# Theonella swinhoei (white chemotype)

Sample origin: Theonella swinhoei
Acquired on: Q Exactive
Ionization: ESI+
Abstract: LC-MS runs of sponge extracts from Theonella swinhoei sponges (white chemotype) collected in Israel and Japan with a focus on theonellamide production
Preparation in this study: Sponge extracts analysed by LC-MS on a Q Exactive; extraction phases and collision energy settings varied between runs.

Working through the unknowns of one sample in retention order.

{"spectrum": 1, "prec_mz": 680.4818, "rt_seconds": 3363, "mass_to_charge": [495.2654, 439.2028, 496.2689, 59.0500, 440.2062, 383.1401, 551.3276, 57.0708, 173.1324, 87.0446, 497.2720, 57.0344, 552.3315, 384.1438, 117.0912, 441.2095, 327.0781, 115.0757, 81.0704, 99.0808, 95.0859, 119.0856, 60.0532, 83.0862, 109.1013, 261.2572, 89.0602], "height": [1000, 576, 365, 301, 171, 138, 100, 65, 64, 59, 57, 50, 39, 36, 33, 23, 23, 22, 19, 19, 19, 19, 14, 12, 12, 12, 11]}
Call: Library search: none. No formula scored well. Small ions: 87.0446 C4H7O2+, 59.0500 C3H7O+.

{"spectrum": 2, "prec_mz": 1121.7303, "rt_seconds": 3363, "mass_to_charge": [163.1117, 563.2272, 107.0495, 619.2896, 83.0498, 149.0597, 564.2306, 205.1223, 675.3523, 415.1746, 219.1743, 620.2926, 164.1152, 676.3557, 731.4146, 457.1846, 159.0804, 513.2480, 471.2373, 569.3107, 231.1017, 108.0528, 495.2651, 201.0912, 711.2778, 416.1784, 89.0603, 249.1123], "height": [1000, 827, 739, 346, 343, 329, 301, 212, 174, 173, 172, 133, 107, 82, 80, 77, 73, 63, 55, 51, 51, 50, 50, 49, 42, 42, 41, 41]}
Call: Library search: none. No formula scored well. Small ions: 107.0495 C7H7O+, 83.0498 C5H7O+.

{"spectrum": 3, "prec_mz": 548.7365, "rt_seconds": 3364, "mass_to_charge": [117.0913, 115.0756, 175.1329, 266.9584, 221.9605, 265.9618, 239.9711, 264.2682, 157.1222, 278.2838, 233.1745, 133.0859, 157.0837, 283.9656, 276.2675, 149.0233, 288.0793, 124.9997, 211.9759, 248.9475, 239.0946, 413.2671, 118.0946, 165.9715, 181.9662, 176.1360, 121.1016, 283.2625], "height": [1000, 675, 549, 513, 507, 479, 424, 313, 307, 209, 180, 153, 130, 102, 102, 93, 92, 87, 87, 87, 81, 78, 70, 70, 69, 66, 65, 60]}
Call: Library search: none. No formula scored well. Small ions: 121.1016 C9H13+, 117.0913 C6H13O2+, 115.0756 C6H11O2+.

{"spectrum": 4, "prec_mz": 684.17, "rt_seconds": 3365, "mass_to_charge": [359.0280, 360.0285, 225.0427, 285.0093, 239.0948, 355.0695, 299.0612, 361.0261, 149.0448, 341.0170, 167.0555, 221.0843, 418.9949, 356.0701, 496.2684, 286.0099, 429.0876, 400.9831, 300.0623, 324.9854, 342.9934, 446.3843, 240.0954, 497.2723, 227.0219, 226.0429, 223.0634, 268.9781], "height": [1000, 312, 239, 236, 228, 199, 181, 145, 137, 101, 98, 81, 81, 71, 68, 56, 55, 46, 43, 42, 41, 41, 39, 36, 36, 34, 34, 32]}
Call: Likely siloxane background ion. Confidence 0.95.

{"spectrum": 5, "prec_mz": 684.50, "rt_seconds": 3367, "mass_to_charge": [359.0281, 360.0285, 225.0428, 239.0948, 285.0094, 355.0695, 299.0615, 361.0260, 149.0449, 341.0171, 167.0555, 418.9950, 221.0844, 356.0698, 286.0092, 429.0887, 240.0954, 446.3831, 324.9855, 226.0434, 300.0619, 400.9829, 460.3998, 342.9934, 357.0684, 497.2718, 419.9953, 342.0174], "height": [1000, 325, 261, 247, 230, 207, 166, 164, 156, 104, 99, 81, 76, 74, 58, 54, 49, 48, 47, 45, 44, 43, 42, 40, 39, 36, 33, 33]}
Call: Likely siloxane background ion. Confidence 0.95.

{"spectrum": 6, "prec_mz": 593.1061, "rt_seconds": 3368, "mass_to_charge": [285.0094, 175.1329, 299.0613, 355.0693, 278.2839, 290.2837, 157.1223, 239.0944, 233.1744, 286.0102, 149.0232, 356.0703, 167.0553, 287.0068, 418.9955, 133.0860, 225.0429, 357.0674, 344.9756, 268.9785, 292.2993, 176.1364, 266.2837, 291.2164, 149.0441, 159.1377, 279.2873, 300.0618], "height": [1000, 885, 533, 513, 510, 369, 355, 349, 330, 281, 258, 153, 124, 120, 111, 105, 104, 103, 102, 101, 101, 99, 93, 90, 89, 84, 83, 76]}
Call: Likely siloxane background ion. Confidence 0.95.

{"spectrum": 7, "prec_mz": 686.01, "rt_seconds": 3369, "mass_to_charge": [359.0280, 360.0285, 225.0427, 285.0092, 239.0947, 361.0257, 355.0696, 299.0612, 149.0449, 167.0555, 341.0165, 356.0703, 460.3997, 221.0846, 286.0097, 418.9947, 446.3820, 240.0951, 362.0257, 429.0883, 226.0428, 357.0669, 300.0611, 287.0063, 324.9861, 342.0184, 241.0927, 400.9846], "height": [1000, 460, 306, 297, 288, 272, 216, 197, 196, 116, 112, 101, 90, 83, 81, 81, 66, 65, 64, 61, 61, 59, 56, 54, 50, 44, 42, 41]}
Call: Likely siloxane background ion. Confidence 0.95.

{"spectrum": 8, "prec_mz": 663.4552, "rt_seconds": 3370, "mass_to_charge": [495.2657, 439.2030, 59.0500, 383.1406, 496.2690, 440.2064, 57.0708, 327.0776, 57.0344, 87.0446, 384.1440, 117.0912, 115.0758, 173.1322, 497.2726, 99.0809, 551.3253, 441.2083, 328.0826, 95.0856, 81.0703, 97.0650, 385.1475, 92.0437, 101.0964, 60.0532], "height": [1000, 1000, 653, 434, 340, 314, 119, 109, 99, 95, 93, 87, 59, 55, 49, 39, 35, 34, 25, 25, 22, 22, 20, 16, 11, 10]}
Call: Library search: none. No formula scored well. Small ions: 87.0446 C4H7O2+, 59.0500 C3H7O+, 57.0344 C3H5O+.

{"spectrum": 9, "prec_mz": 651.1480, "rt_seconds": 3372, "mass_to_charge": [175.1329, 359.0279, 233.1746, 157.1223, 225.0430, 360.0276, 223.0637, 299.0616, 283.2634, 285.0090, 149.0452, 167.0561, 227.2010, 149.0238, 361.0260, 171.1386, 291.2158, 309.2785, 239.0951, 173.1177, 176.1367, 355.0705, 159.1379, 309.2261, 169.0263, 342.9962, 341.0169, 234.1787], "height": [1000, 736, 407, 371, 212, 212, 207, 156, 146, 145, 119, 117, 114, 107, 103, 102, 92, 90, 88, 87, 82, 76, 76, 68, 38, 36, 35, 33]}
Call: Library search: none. No formula scored well. Small ions: 171.1386 C10H19O2+, 149.0452 C5H9O5+.

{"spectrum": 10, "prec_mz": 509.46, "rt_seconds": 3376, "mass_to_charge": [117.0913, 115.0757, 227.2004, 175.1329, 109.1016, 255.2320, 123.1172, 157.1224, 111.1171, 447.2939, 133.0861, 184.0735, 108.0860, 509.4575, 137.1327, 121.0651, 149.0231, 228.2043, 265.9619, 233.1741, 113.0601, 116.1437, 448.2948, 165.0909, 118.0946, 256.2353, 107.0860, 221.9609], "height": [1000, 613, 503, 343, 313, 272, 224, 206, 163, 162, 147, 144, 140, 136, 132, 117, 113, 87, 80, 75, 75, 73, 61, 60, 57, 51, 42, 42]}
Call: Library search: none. No formula scored well. Small ions: 117.0913 C6H13O2+, 115.0757 C6H11O2+, 109.1016 C8H13+.

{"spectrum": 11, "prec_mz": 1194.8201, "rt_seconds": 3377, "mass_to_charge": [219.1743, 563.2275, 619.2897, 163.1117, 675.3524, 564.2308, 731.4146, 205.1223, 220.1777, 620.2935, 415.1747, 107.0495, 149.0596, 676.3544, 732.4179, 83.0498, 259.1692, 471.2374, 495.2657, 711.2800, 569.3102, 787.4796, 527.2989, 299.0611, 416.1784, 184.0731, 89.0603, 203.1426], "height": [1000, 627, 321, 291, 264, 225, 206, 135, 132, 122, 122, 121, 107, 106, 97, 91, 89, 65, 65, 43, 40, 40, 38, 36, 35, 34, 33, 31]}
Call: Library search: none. No formula scored well. Small ions: 107.0495 C7H7O+, 83.0498 C5H7O+.

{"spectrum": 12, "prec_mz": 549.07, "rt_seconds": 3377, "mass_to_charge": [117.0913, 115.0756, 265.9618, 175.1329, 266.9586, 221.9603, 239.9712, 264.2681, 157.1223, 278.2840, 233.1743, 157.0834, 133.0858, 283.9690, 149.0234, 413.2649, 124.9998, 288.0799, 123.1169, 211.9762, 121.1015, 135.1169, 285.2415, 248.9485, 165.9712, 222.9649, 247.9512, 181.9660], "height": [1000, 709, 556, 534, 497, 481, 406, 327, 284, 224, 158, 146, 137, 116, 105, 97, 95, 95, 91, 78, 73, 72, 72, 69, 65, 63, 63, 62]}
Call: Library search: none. No formula scored well. Small ions: 123.1169 C9H15+, 117.0913 C6H13O2+, 115.0756 C6H11O2+.

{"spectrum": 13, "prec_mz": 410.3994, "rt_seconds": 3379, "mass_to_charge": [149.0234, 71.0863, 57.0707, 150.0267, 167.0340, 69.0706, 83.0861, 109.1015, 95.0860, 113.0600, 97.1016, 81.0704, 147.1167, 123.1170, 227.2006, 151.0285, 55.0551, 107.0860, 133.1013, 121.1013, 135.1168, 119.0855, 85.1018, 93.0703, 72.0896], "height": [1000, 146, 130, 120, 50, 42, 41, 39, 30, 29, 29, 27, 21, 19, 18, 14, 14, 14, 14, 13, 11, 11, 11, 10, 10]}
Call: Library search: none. No formula scored well. Small ions: 71.0863 C5H11+, 57.0707 C4H9+.

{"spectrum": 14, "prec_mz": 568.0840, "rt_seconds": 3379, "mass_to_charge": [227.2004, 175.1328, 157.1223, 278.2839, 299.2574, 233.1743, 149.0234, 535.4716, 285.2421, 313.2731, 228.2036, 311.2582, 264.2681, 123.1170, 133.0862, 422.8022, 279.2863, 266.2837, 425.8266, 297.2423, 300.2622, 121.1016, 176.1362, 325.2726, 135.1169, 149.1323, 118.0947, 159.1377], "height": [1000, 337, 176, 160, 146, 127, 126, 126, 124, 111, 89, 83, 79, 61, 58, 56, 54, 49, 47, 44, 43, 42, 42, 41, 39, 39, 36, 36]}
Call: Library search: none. No formula scored well. Small ions: 123.1170 C9H15+.

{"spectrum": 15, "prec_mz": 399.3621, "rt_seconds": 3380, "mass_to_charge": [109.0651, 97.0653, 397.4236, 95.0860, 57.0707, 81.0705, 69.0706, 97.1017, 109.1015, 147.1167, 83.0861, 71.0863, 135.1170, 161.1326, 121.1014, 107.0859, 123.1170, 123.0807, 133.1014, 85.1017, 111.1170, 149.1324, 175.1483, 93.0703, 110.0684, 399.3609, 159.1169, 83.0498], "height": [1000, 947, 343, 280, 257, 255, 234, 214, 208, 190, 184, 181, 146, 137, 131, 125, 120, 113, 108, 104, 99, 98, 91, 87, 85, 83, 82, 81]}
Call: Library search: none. No formula scored well. Small ions: 109.0651 C7H9O+, 97.0653 C6H9O+, 95.0860 C7H11+.

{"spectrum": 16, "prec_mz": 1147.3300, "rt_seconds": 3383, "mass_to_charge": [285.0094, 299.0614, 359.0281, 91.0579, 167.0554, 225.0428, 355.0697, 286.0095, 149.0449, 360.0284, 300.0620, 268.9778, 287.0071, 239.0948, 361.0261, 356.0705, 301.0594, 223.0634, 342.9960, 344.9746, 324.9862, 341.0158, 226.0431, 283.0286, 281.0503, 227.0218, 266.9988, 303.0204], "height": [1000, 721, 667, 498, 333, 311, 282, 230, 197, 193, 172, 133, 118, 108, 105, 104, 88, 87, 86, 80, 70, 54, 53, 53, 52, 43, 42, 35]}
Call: Likely siloxane background ion. Confidence 0.95.

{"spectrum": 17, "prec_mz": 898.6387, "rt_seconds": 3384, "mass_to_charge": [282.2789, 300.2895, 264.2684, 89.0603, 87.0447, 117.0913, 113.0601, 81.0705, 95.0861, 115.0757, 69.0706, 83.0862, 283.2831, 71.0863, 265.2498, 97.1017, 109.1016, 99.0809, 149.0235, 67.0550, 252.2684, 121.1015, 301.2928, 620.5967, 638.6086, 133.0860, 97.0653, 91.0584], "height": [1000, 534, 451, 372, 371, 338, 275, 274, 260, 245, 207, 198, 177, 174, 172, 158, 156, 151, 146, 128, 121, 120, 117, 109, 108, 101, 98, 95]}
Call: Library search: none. No formula scored well. Small ions: 117.0913 C6H13O2+, 89.0603 C4H9O2+, 87.0447 C4H7O2+. Possible markers: 89.0603 (polyethylene glycol unit).

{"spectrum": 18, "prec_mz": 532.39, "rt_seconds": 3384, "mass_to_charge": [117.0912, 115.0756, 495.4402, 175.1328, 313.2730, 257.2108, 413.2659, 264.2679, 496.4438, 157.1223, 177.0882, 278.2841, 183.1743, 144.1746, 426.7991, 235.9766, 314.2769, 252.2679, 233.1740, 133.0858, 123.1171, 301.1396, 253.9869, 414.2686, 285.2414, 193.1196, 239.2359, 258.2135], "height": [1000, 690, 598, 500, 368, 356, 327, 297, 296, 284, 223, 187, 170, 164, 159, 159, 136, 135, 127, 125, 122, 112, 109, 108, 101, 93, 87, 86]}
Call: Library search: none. No formula scored well. Small ions: 123.1171 C9H15+, 117.0912 C6H13O2+, 115.0756 C6H11O2+.

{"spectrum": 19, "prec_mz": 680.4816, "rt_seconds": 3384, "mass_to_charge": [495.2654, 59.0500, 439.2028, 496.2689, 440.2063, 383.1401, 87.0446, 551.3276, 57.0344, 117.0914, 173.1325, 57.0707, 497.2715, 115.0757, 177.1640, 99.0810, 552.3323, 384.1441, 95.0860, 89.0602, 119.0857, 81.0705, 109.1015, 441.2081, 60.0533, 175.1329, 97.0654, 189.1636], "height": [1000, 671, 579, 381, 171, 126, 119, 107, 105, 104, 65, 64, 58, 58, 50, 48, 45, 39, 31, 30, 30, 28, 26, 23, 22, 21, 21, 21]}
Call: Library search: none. No formula scored well. Small ions: 87.0446 C4H7O2+, 59.0500 C3H7O+, 57.0344 C3H5O+.
